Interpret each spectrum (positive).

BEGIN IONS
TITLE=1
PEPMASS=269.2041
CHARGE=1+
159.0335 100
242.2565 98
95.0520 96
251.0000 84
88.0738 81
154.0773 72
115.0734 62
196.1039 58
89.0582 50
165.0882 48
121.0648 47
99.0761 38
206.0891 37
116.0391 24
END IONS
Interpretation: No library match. Formula: undetermined. Observed at 2.4 min.

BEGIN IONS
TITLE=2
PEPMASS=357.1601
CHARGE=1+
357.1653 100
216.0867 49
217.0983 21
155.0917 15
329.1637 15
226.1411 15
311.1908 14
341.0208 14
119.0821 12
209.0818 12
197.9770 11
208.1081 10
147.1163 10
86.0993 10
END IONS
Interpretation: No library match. Formula: undetermined. Losses from the precursor: CO to 329.1637. Observed at 1.8 min.

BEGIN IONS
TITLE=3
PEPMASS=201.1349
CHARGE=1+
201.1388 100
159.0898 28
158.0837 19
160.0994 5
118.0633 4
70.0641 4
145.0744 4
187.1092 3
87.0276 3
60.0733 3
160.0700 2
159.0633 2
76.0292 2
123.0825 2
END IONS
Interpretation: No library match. Formula: undetermined. By mass alone: 70.0641 C4H8N+. Observed at 1.8 min.

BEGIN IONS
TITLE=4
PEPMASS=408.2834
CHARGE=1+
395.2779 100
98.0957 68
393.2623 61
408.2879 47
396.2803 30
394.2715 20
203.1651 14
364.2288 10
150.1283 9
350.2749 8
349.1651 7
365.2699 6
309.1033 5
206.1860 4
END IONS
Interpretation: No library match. Formula: undetermined. By mass alone: 150.1283 C10H16N+, 98.0957 C6H12N+. Observed at 1.6 min.

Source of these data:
Species: Antarctic bacteria
Mass spectrometer: Agilent QTOF
Study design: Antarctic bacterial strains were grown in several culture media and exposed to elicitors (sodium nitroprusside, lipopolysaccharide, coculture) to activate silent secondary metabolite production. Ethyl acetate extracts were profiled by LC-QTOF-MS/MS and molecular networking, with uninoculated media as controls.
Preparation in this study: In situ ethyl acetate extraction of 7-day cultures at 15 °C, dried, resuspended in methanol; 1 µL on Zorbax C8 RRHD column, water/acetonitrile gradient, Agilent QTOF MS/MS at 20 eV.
Sample metadata: treatment: sodium nitroprusside (SNP)
Dataset: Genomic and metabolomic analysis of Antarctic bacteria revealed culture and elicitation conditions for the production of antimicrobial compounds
Keywords: Metabolome, Antarctic, Bacteria
Repository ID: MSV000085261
